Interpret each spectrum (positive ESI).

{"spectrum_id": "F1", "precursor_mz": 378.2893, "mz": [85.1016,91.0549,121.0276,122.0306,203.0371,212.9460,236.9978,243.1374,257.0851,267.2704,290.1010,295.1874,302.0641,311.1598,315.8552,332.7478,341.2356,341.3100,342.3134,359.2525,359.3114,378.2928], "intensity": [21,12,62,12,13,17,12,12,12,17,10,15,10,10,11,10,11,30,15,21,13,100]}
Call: Precursor loses HCl to 342.3134. By mass alone: 91.0549 C7H7+, 85.1016 C6H13+. Commonly read as 91.0549 (benzyl or tropylium), though other structures fit. RT 627 s.

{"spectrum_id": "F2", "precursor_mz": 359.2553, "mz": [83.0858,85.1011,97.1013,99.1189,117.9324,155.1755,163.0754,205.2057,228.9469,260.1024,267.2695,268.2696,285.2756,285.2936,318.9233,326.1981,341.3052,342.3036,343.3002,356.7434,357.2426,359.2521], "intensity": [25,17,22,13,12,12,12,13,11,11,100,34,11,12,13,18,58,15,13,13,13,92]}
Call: Tentative composition C21H36NaO3+. Another ion of the same compound would help confirm this. RT 624 s.

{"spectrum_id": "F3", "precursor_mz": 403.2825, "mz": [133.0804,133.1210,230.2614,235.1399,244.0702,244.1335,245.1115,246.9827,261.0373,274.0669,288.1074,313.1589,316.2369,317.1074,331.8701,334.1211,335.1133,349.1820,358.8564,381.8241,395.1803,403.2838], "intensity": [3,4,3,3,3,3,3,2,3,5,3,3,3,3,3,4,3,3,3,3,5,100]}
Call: Tentative composition C23H40NaO4+. Another ion of the same compound would help confirm this. RT 611 s.

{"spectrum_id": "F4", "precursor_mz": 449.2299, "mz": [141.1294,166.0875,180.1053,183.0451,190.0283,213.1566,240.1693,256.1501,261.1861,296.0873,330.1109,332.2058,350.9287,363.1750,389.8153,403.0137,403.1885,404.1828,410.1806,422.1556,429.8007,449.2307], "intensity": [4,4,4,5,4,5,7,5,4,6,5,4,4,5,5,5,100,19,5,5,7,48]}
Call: Ion C26H34NaO5+, likely [M+Na]+ of C26H34O5; structure open. A better scan would help confirm this. RT 618 s.
Annotated peaks: 183.0451 = C12H7O2+; 261.1861 = C17H25O2+; 403.1885 = C24H28NaO4+ loss of C2H6O; 449.2307 = precursor

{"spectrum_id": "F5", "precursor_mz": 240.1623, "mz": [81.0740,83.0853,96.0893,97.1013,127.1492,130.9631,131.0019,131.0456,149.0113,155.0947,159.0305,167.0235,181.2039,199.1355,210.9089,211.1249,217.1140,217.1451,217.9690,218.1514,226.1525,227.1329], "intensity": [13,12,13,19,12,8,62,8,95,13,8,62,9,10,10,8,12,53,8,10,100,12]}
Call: By mass alone: 127.1492 C9H19+. RT 626 s.

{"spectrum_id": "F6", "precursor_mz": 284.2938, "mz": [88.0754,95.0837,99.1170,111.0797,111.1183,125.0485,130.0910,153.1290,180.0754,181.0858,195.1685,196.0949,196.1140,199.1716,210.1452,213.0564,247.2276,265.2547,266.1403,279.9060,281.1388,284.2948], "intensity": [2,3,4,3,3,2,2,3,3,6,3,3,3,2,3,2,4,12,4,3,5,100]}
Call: Tentative composition C18H38NO+. RT 617 s.

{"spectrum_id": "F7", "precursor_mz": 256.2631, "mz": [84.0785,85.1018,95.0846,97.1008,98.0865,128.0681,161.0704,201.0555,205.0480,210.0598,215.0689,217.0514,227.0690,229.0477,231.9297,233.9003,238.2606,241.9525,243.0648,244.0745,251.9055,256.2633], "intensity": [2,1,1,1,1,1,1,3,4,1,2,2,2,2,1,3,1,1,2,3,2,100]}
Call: Tentative composition C16H34NO+. A better scan would help confirm this. RT 632 s.

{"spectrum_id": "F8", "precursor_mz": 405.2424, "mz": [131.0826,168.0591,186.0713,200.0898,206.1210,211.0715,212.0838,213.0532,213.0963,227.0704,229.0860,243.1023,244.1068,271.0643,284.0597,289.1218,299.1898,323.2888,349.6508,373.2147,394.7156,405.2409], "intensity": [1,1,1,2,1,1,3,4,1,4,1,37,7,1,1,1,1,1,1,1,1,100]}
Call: Tentative formulas, best first: C19H37N2O5S+ (score 0.12, explains 80%). RT 632 s.

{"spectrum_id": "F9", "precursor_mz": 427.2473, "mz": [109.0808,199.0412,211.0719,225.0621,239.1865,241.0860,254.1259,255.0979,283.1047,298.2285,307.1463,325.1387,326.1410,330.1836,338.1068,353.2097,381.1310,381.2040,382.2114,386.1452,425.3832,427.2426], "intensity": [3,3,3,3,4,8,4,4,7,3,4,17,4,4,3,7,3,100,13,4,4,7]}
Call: Tentative composition C26H35O5+. A better scan would help confirm this. RT 619 s.
Annotated peaks: 241.0860 = C15H13O3+; 353.2097 = C23H29O3+ loss of C3H6O2; 381.2040 = C24H29O4+ loss of C2H6O; 427.2426 = precursor

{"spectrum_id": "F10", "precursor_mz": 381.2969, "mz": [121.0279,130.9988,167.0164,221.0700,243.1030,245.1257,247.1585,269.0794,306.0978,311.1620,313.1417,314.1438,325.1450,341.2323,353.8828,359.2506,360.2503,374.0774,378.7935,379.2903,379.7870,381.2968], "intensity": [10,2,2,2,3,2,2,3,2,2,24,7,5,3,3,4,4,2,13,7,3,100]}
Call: Ion formula C21H42NaO4+; adduct and structure open. Another ion of the same compound would help confirm this. RT 626 s.

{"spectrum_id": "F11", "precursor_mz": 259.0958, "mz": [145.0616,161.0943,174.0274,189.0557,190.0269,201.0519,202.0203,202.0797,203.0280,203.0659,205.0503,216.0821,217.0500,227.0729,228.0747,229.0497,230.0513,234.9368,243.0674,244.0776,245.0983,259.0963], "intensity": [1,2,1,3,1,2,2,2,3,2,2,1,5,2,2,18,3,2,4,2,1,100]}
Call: [M+H]+ of C15H14O4; a weak lead is Xanthoxyletin, COc1c2c(cc3oc(=O)ccc13)OC(C)(C)C=C2 or something close to it. RT 620 s.
Candidates for C15H14O4 [M+H]+, with the chance of each: 4-methoxy-8,8-dimethylpyrano[2,3-f]chromen-2-one, COc1cc(=O)oc2c3c(ccc12)OC(C)(C)C=C3 (8%); Xanthoxyletin, COc1c2c(cc3oc(=O)ccc13)OC(C)(C)C=C2 (6%); Alloxanthoxyletin, COc1cc2oc(=O)ccc2c2c1C=CC(C)(C)O2 (5%); something else (81%)
Annotated peaks: 189.0557 = C11H9O3+ loss of C4H6O; 205.0503 = C11H9O4+ loss of C4H6; 217.0500 = C12H9O4+ loss of C3H6; 229.0497 = C13H9O4+ loss of C2H6; 259.0963 = precursor

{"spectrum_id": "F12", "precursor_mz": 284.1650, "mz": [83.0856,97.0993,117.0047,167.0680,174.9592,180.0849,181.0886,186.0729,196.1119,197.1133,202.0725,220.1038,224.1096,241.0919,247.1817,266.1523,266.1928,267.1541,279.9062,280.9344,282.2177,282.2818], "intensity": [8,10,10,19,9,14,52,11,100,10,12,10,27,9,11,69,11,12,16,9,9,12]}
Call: Ion C18H22NO2+, likely [M+H]+ of C18H21NO2; structure open. RT 612 s.
Annotated peaks: 83.0856 = C6H11+; 196.1119 = C14H14N+ loss of C4H8O2; 266.1523 = C18H20NO+ loss of H2O

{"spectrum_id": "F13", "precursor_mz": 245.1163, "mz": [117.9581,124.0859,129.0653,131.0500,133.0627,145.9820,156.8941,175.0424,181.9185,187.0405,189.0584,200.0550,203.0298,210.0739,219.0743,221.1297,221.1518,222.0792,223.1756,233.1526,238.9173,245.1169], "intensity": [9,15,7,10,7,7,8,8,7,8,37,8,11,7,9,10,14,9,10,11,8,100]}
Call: Tentative composition C15H17O3+. A better scan would help confirm this. RT 633 s.

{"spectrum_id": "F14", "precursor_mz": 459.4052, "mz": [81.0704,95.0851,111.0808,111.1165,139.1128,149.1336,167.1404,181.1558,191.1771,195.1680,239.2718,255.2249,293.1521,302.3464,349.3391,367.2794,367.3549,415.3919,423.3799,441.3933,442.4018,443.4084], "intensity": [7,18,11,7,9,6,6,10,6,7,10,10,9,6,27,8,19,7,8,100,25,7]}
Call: Tentatively the lipid MG 24:0;O (C27H54O5, [M+H]+). RT 625 s.
Annotated peaks: 81.0704 = C6H9+; 95.0851 = C7H11+; 111.0808 = C7H11O+; 111.1165 = C8H15+; 139.1128 = C9H15O+; 149.1336 = C11H17+; 239.2718 = C17H35+; 367.3549 = C24H47O2+ loss of C3H8O3; 423.3799 = C27H51O3+ loss of 2 H2O; 441.3933 = C27H53O4+ loss of H2O

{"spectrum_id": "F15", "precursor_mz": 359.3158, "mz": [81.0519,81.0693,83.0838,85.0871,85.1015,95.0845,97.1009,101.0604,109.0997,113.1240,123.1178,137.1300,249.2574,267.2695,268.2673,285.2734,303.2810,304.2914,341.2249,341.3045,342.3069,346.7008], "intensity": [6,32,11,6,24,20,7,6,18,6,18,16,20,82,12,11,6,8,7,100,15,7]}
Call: Ion C21H43O4+, likely [M+H]+ of C21H42O4; structure open. RT 625 s.
Annotated peaks: 81.0693 = C6H9+; 85.1015 = C6H13+; 95.0845 = C7H11+; 97.1009 = C7H13+; 101.0604 = C5H9O2+; 109.0997 = C8H13+; 123.1178 = C9H15+; 249.2574 = C18H33+; 267.2695 = C18H35O+ loss of C3H8O3; 341.3045 = C21H41O3+ loss of H2O

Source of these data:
Organism: Citrus sinensis
Mass spectrometer: maXis 4G
Study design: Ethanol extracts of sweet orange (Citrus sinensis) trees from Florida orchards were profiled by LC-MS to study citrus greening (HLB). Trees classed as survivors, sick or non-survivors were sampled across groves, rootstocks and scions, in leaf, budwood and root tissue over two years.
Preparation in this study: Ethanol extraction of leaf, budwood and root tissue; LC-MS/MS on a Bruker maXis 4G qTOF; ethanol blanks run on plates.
Genotype: rootstock Swingle
Extract: ethanol
Disease rating: 5
Strain: Valencia scion
Setting: orchard grove
Health: Sick
Material: Roots
Project: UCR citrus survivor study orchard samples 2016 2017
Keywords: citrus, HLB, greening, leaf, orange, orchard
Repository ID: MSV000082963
